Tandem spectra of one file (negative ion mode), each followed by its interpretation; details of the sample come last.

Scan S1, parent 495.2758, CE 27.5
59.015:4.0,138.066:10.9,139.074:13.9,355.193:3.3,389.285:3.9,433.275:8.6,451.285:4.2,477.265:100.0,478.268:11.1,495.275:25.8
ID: Losses from the precursor: H2O to 477.265.

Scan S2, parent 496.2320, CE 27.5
61.988:6.3,78.959:53.3 O3P-,96.970:4.5 H2O4P-,103.919:4.9,152.996:100.0 C3H6O5P-,171.007:7.8 C3H8O6P-,194.083:4.2 C10H12NO3-,280.815:4.2,375.283:4.3,433.237:19.9
ID: Ion C21H39NO10P-, likely [M-H]- of C21H40NO10P; structure open. Likely class: Glycerophospholipids.

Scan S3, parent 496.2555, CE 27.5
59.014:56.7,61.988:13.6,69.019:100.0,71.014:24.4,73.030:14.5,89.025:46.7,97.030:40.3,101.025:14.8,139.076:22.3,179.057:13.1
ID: By mass alone: 101.025 C4H5O3-, 97.030 C5H5O2-, 89.025 C3H5O3-, 73.030 C3H5O2-, 71.014 C3H3O2-, 59.014 C2H3O2-. Often a marker: 89.025 (lactate); isomers are possible.

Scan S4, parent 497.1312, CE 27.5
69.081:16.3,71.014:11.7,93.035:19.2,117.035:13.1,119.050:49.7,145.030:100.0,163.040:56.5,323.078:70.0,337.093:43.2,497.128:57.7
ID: Formula candidates: C22H25O13- (86% of fragment height); C23H21N4O9- (92% of fragment height). If right, neutral C22H26O13, [M-H]-. Assuming C22H25O13-: peaks explained: 337.093 C16H17O8-, 323.078 C15H15O8-, 163.040 C9H7O3-, 145.030 C9H5O2-, 119.050 C8H7O-, 117.035 C8H5O-, 93.035 C6H5O-, 71.014 C3H3O2-.

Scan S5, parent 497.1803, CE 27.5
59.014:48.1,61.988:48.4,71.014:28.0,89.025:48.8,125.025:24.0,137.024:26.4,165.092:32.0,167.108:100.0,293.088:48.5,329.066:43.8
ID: By mass alone: 167.108 C10H15O2-, 125.025 C6H5O3-, 89.025 C3H5O3-, 71.014 C3H3O2-, 59.014 C2H3O2-. Often a marker: 89.025 (lactate); isomers are possible.

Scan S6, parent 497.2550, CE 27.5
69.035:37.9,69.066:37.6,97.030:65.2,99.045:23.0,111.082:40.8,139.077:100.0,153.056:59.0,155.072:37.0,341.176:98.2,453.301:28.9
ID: Formula candidates: C29H37O7- (76% of fragment height). If right, neutral C29H38O7, [M-H]-. Assuming C29H37O7-: assigned ions: 341.176 C21H25O4-, 155.072 C8H11O3-, 153.056 C8H9O3-, 139.077 C8H11O2-, 111.082 C7H11O-, 99.045 C5H7O2-, 97.030 C5H5O2-, 69.035 C4H5O-.

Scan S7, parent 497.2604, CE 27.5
59.014:64.7 C2H3O2-,71.014:30.3 C3H3O2-,73.029:15.1 C3H5O2-,85.030:18.4 C4H5O2-,101.024:37.9 C4H5O3-,113.025:14.3 C5H5O3-,131.035:35.8 C5H7O4-,161.046:10.5 C6H9O5-,305.197:100.0 C15H29O6- (loss of C7H12O6),497.254:15.0
ID: Ion C22H41O12-, likely [M+CH3COO]- of C20H38O10; structure open.

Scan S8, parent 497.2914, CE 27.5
59.014:26.0 C2H3O2-,69.041:16.6,138.069:16.7 C8H10O2-•,333.259:3.6,377.249:76.9 C26H33O2- (loss of C4H8O4),378.252:8.6,395.259:3.9,453.301:100.0 C29H41O4- (loss of CO2),454.307:13.4,497.292:46.9 C30H41O6- (precursor)
ID: Best ion formula, uncertain: C30H41O6-.

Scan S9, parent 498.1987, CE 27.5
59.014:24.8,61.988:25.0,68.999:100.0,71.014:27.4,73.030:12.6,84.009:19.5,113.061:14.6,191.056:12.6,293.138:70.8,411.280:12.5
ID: By mass alone: 113.061 C6H9O2-, 84.009 C3H2NO2-, 73.030 C3H5O2-, 71.014 C3H3O2-, 59.014 C2H3O2-.

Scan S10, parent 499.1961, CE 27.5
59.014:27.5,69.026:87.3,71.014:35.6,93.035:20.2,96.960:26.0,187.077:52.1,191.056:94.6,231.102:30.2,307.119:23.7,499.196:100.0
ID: By mass alone: 93.035 C6H5O-, 71.014 C3H3O2-, 59.014 C2H3O2-. Often a marker: 93.035 (phenolate); isomers are possible.

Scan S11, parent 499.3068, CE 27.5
57.034:2.3,101.025:3.5,111.045:2.8,369.244:100.0 C24H33O3- (loss of C6H10O3),370.245:9.1,449.308:2.8,455.318:10.3 C29H43O4- (loss of CO2),467.315:3.3,481.337:13.9,485.328:2.5
ID: Best ion formula, uncertain: C30H43O6-.

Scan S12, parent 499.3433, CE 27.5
51.005:3.4,71.014:6.6 C3H3O2-,71.083:9.4,349.287:3.9,383.296:6.6 C26H39O2- (loss of C5H8O3),423.329:7.6 C29H43O2- (loss of C2H4O3),453.337:4.9 C30H45O3- (loss of CH2O2),499.344:100.0 C31H47O5- (precursor)
ID: The ion is C31H47O5-.

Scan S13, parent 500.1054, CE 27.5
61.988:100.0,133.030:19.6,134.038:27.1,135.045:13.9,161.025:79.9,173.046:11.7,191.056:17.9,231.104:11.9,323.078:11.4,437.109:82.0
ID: By mass alone: 173.046 C7H9O5-.

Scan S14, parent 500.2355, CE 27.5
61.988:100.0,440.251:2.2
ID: Formula candidates: C20H38NO13- (100% of fragment height).

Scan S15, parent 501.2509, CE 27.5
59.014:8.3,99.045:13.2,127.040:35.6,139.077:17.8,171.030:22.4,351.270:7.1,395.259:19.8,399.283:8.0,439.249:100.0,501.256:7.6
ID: By mass alone: 127.040 C6H7O3-, 99.045 C5H7O2-, 59.014 C2H3O2-. Formula candidates: C28H37O8- (73% of fragment height).

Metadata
Source given for the study: Schisandra chinensis
Instrument: Q Exactive
Dataset: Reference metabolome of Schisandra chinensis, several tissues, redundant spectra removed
